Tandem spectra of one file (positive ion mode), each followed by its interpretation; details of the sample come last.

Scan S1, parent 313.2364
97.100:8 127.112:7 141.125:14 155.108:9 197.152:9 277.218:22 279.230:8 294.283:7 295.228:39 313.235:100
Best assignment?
Ion formula probably C18H33O4+. Observed at 6.4 min.

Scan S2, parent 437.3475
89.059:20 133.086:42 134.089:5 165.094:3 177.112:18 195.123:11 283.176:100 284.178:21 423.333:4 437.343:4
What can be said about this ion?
Ion C23H49O7+, likely [M+H]+ of C23H48O7; structure open. Class: Organooxygen compounds. Observed at 6.5 min.
Fragment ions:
  437.343 C23H49O7+ (precursor)
  423.333 C22H47O7+
  283.176 C12H27O7+
  195.123 C8H19O5+
  177.112 C8H17O4+
  133.086 C6H13O3+
  89.059 C4H9O2+
Chance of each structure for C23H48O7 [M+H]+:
  CCCCCCCCCC(C)OCCOCCOCCOCCOCCOCCO (in silico) 8%
  CCCCCCC(CCCC)OCCOCCOCCOCCOCCOCCO 6%
  something else 86%

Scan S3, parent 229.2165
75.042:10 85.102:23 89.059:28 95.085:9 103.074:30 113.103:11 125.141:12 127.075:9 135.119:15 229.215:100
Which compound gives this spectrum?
Composition C14H29O2+; not identified further. A better scan would help confirm this. Observed at 7.3 min.

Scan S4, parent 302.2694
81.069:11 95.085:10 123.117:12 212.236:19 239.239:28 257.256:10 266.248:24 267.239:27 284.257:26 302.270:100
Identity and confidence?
Ion formula probably C17H36NO3+. A better scan would help confirm this. Observed at 6.5 min.

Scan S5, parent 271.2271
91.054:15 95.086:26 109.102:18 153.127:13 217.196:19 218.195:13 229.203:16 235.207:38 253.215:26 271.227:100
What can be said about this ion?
Composition C16H31O3+; not identified further. Observed at 6.2 min.

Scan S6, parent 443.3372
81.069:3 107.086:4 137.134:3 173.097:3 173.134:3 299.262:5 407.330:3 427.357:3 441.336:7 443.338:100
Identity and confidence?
By mass alone: 107.086 C8H11+, 81.069 C6H9+. No confident formula. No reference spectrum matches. Observed at 7.1 min.

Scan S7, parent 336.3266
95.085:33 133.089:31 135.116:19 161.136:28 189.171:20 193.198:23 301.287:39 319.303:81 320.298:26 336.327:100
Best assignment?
Composition C22H42NO+; not identified further. A better scan would help confirm this. Observed at 7.2 min.

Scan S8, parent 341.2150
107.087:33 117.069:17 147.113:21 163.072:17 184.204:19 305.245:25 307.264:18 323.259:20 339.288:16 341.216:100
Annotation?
Ion formula probably C19H33O3S+. Some main peaks are unassigned, so the spectrum may be mixed. Observed at 6.4 min.

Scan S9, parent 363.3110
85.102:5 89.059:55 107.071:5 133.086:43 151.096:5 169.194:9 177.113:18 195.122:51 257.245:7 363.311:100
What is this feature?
Tentatively 3,6,9,12-Tetraoxatetracosan-1-ol, CCCCCCCCCCCCOCCOCCOCCOCCO or a related isomer (C20H42O5, [M+H]+). Class: Organooxygen compounds. Observed at 7.0 min.
Fragment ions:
  363.311 C20H43O5+ (precursor)
  195.122 C8H19O5+
  169.194 C12H25+
  151.096 C6H15O4+
  85.102 C6H13+
Chance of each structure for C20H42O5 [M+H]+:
  3,6,9,12-Tetraoxatetracosan-1-ol, CCCCCCCCCCCCOCCOCCOCCOCCO 41%
  something else 59%

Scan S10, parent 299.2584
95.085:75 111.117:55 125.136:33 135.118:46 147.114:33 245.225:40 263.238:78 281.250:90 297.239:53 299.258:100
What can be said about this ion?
Composition C18H35O3+; not identified further. A better scan would help confirm this. Observed at 7.0 min.

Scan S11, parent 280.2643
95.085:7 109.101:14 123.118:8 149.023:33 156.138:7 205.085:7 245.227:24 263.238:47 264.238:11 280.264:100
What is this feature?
Ion formula probably C18H34NO+. Observed at 7.1 min.
Fragment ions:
  280.264 C18H34NO+ (precursor)
  263.238 C18H31O+
  245.227 C18H29+
  156.138 C9H18NO+
  109.101 C8H13+
  95.085 C7H11+

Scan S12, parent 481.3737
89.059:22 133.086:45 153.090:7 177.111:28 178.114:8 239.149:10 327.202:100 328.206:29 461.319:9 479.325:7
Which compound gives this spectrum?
Ion formula probably C25H53O8+. Another ion of the same compound would help confirm this. Observed at 6.5 min.
Fragment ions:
  327.202 C14H31O8+
  239.149 C10H23O6+
  133.086 C6H13O3+
  89.059 C4H9O2+

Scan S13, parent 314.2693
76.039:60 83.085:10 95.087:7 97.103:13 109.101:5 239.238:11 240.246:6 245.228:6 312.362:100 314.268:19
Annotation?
Composition C18H36NO3+; not identified further. Observed at 7.1 min.

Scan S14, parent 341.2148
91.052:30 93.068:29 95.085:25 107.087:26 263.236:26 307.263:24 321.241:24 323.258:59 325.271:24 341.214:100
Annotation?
By mass alone: 107.087 C8H11+, 95.085 C7H11+. No confident formula. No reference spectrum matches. Observed at 6.4 min.

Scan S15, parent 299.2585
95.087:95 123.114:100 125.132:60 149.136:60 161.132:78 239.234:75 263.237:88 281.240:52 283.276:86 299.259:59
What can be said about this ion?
Ion formula probably C18H35O3+. Some main peaks are unassigned, so the spectrum may be mixed. Observed at 7.2 min.

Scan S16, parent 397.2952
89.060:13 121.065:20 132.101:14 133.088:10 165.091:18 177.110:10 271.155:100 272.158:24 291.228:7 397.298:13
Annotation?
Tentatively CCCCCCC(C)(C)c1ccc(OCCOCCOCCOCCO)cc1 or a related isomer (C23H40O5, [M+H]+). Observed at 6.8 min.
Fragment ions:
  397.298 C23H41O5+ (precursor)
  271.155 C14H23O5+
  165.091 C10H13O2+
  121.065 C8H9O+
Chance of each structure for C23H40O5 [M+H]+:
  CCCCCCC(C)(C)c1ccc(OCCOCCOCCOCCO)cc1 38%
  CCCC(C)(CC(C)C)c1ccc(OCCOCCOCCOCCO)cc1 5%
  CCC(C)CCC(CC)c1ccc(OCCOCCOCCOCCO)cc1 4%
  something else 53%

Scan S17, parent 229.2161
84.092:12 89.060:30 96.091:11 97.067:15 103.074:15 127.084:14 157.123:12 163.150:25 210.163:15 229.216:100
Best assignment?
Ion C14H29O2+, likely [M+H]+ of C14H28O2; structure open. Observed at 7.3 min.

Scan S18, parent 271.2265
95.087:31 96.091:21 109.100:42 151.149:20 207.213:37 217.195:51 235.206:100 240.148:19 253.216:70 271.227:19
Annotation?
Composition C16H31O3+; not identified further. Observed at 6.6 min.

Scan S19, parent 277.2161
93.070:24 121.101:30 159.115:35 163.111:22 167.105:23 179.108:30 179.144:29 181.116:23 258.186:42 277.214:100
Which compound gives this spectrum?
Ion formula probably C18H29O2+. Observed at 6.4 min.

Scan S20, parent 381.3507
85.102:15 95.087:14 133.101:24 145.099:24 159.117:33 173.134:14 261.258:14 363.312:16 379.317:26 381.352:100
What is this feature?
Ion formula probably C28H45+. Observed at 7.2 min.

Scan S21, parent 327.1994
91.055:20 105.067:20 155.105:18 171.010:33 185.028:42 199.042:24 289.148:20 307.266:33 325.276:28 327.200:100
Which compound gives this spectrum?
Ion formula probably C18H31O3S+. Observed at 6.2 min.

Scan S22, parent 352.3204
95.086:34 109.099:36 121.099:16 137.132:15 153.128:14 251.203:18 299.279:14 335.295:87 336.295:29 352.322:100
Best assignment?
Ion formula probably C22H42NO2+. Observed at 7.3 min.

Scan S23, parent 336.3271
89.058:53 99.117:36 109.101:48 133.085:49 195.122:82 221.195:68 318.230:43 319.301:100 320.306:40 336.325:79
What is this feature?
Ion formula probably C22H42NO+. Some main peaks are unassigned, so the spectrum may be mixed. Observed at 7.2 min.

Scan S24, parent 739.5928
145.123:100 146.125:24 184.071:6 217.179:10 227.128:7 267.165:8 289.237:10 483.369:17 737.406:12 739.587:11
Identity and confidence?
By mass alone: 145.123 C8H17O2+. No confident formula. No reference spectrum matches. Observed at 6.6 min.

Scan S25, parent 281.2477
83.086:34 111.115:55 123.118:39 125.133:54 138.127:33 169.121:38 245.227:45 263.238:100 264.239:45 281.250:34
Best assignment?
Composition C18H33O2+; not identified further. A better scan would help confirm this. Observed at 6.4 min.
Fragment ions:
  281.250 C18H33O2+ (precursor)
  263.238 C18H31O+
  245.227 C18H29+
  169.121 C10H17O2+
  125.133 C9H17+
  123.118 C9H15+
  83.086 C6H11+

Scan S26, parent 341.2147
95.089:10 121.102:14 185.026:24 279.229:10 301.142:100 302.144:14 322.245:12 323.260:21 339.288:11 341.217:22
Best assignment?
No confident formula. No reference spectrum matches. Observed at 6.6 min.

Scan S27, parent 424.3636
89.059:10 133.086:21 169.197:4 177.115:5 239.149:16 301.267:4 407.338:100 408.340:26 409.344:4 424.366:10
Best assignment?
[M+NH4]+ of C22H46O6; probably Laureth-5, CCCCCCCCCCCCOCCOCCOCCOCCOCCO or a near isomer. Class: Organooxygen compounds. Observed at 7.0 min.
Fragment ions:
  424.366 C22H50NO6+ (precursor)
  407.338 C22H47O6+
  239.149 C10H23O6+
Chance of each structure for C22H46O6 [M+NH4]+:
  Laureth-5, CCCCCCCCCCCCOCCOCCOCCOCCOCCO 79%
  CCCCCCCCC(C)CCOCCOCCOCCOCCOCCO 3%
  something else 18%

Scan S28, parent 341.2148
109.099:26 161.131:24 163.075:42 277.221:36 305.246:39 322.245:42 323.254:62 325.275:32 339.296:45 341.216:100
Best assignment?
No confident formula. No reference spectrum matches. Observed at 6.5 min.

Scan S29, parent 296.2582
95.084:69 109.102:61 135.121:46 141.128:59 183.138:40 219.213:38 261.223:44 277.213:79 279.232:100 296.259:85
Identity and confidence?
Composition C18H34NO2+; not identified further. Observed at 6.2 min.

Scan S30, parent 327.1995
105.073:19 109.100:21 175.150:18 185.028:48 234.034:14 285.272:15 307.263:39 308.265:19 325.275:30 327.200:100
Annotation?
Ion formula probably C18H31O3S+. Observed at 6.2 min.

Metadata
Listed for the study as a whole: Homo sapiens, environmental samples
MS platform: maXis
Preparation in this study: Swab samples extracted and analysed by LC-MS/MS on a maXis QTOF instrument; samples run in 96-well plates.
Run details: material: house floor surface
Data set: Amazon skin and environmental samples
Accession: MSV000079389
